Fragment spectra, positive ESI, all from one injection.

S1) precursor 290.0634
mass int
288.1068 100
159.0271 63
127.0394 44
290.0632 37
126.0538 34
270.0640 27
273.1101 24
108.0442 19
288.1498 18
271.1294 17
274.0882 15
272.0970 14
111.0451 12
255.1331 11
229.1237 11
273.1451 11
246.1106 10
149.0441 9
Tentative composition C9H17KNO7+. Another ion of the same compound would help confirm this. RT = 17 s

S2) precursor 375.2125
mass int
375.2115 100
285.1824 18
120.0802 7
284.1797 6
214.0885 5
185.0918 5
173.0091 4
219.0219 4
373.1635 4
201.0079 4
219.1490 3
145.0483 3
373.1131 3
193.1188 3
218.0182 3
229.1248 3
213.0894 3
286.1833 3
Small ions: 173.0091 C6H5O6+, 120.0802 C8H10N+. Commonly read as 120.0802 (phenylalanine immonium), though other structures fit. RT = 39 s

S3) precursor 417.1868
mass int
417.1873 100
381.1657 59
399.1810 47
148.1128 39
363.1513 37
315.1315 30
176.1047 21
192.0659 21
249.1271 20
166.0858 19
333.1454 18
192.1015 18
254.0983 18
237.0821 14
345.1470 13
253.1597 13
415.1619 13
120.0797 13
Neutral losses: 2 H2O to 381.1657. Small ions: 148.1128 C10H14N+. RT = 44 s

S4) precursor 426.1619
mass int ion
390.1389 100 C16H24NO10+
408.1515 65 C16H26NO11+
246.1021 18
166.0883 12
391.1314 12
152.0582 11
274.0927 11 C11H16NO7+
296.1002 10
282.0955 9
259.0891 8
85.0310 8
372.1277 7
409.1560 7
226.0686 7
228.0854 6
408.0946 6
277.0442 6
342.1254 6
Composition C16H28NO12+; not identified further. A better scan would help confirm this. (p = 0.93). RT = 50 s

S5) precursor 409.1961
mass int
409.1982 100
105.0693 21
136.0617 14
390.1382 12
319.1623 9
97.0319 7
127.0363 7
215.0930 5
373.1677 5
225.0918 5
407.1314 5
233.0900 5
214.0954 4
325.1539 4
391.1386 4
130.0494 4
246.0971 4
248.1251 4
Small ions: 130.0494 C5H8NO3+, 105.0693 C8H9+. RT = 62 s

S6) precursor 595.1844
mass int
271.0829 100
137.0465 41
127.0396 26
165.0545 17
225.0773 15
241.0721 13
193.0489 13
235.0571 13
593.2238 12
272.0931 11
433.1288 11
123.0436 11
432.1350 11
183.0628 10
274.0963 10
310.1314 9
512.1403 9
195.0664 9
Neutral losses: C6H10O5 to 433.1288. Small ions: 127.0396 C6H7O3+. RT = 62 s

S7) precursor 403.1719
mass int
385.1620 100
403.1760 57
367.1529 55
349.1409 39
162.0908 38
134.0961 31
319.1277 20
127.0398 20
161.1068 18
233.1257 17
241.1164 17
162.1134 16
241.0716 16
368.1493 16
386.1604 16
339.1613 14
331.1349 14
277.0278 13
Neutral losses: H2O to 385.1620, 3 H2O to 349.1409. Formula candidates: C17H27N2O9+ (score 0.79, explains 72%). The first would be C17H26N2O9 as [M+H]+. Under C17H27N2O9+: assigned ions: 385.1620 C17H25N2O8+, 367.1529 C17H23N2O7+, 349.1409 C17H21N2O6+, 241.0716 C11H13O6+, 162.1134 C7H16NO3+, 162.0908 C10H12NO+, 161.1068 C10H13N2+, 134.0961 C9H12N+, 127.0398 C6H7O3+. RT = 67 s

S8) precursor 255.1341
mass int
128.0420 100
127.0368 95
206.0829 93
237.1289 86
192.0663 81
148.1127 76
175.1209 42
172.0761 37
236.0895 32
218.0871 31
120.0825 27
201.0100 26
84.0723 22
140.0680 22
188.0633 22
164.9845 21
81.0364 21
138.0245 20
Tentative composition C12H19N2O4+. A better scan would help confirm this. Some main peaks are unassigned, so the spectrum may be mixed. RT = 68 s

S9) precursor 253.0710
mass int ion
127.0391 100 C6H7O3+
247.0147 10
234.0981 10
237.1246 10
201.0087 8
175.1236 8
137.0454 6 C4H9O5+
128.0427 5
219.0201 5
190.0851 5
148.1133 5
206.0786 4
188.0649 4
Tentative composition C12H13O6+. (p = 0.59). RT = 70 s

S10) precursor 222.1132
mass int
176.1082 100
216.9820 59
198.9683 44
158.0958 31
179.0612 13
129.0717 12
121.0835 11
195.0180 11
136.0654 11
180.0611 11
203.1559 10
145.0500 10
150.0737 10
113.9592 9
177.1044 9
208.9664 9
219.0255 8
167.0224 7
C12H16NO3+; most likely C12H15NO3 as [M+H]+. No structure assigned. RT = 80 s

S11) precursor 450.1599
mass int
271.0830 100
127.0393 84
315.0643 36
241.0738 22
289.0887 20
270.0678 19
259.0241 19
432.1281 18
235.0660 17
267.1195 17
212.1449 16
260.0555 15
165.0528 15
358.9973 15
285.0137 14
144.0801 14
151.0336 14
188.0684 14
Tentative composition C18H28NO12+. A better scan would help confirm this. RT = 105 s

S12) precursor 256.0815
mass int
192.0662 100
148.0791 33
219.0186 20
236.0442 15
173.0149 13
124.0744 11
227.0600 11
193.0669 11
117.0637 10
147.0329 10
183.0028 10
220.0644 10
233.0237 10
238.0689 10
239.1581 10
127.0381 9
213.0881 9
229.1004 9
Tentative composition C11H14NO6+. RT = 148 s

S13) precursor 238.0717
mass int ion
192.0653 100 C10H10NO3+
193.0657 22
164.0725 14
164.9864 14
142.0495 13 C6H8NO3+
191.0011 12
208.0106 9
108.0441 9 C6H6NO+
148.0729 9
218.0311 9
128.0720 8
214.9234 7
163.9346 6
220.0589 6
147.0243 6
86.0970 5
86.0287 5
120.0414 5
C11H12NO5+; most likely C11H11NO5 as [M+H]+. No structure assigned. (p = 0.78). RT = 151 s

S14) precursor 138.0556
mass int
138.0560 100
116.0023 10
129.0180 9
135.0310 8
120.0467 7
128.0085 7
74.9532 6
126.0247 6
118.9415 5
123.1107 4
Tentative composition C7H8NO2+. RT = 165 s

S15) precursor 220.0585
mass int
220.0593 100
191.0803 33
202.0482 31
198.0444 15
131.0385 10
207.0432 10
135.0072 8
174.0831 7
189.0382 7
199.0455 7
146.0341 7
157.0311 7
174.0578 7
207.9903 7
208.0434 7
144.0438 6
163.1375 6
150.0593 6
Composition C9H11NNaO4+; not identified further. Another ion of the same compound would help confirm this. RT = 181 s

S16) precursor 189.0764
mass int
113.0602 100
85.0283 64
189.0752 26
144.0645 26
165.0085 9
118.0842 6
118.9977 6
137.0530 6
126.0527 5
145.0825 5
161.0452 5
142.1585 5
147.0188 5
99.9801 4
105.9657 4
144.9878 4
Formula candidates: C8H13O5+ (score 0.61, explains 47%). The first would be C8H12O5 as [M+H]+. Under C8H13O5+: fragments: 161.0452 C6H9O5+, 118.9977 C3H3O5+, 113.0602 C6H9O2+, 85.0283 C4H5O2+. RT = 182 s

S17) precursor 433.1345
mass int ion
127.0387 100 C6H7O3+
271.0812 91 C12H15O7+
253.0754 11
229.0695 10
123.0433 9
128.0440 8
207.0674 8
289.0913 8 C12H17O8+
272.0894 7
112.0889 7
181.0539 6
213.0889 6
165.0572 6
180.0670 6
145.0544 6
413.1524 6
416.1895 5
349.0911 5 C17H17O8+
C18H25O12+; most likely C18H24O12 as [M+H]+. No structure assigned. (p = 0.82). RT = 184 s

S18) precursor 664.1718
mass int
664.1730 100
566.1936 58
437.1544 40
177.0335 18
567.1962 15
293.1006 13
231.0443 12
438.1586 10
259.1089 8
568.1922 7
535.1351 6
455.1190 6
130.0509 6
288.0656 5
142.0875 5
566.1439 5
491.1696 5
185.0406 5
Neutral losses: H3PO4 to 566.1936. Small ions: 142.0875 C7H12NO2+, 130.0509 C5H8NO3+. RT = 188 s

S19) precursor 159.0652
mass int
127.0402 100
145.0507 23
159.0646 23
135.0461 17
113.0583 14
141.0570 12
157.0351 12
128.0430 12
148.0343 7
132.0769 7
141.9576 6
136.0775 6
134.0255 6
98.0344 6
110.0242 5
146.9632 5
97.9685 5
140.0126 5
Formula candidates: C7H11O4+ (score 0.56, explains 23%). The first would be C7H10O4 as [M+H]+. Under C7H11O4+: peaks explained: 145.0507 C6H9O4+, 127.0402 C6H7O3+. RT = 192 s

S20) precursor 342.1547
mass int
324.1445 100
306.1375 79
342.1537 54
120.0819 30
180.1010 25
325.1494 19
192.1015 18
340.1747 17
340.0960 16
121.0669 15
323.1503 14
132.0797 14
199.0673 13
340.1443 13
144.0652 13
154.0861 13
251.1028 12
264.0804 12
Tentative composition C16H24NO7+. A better scan would help confirm this. RT = 203 s

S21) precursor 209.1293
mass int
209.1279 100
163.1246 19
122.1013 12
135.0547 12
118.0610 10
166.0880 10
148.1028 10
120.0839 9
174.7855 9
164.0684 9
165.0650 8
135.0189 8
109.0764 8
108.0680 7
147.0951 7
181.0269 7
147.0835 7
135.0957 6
Tentative composition C11H17N2O2+. RT = 206 s

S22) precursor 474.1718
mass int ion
327.1204 100
166.0721 17
299.1242 15
328.1234 14
471.1871 10
454.1652 10
472.1801 8
127.0392 8 C6H7O3+
208.0854 7
472.1433 7
325.1029 7 C14H17N2O7+
120.0433 6
120.0781 6
472.2365 6
471.1029 6
128.0688 6
165.0662 6 C8H9N2O2+
463.1740 5
[M+H]+ of C20H23N7O7; best candidate, uncertain: Folinic acid, Nc1nc(=O)c2c([nH]1)NCC(CNc1ccc(C(=O)NC(CCC(=O)O)C(=O)O)cc1)N2C=O. Class: Pteridines and derivatives. (p = 0.58). RT = 208 s.
Possible structures for C20H23N7O7 [M+H]+ (probability): Folinic acid, Nc1nc(=O)c2c([nH]1)NCC(CNc1ccc(C(=O)NC(CCC(=O)O)C(=O)O)cc1)N2C=O 58%; none of these 42%

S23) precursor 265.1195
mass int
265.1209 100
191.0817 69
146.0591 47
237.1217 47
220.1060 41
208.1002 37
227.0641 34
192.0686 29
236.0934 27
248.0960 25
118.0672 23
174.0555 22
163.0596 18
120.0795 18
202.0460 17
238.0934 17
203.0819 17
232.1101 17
Neutral losses: C3H9NO2 to 174.0555. RT = 215 s

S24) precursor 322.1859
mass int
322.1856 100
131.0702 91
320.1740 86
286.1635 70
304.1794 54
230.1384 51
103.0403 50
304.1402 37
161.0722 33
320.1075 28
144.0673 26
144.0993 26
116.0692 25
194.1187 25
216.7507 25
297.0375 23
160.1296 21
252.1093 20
Neutral losses: 2 H2O to 286.1635. RT = 217 s

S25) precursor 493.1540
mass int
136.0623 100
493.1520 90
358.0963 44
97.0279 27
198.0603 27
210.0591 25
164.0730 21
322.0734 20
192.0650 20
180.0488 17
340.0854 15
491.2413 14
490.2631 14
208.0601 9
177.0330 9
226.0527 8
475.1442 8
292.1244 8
Unassigned. RT = 219 s

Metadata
Sample origin: Mus musculus
Instrument: maXis
Treatment: poly I:C, no Streptococcus
Material: liver
Dataset: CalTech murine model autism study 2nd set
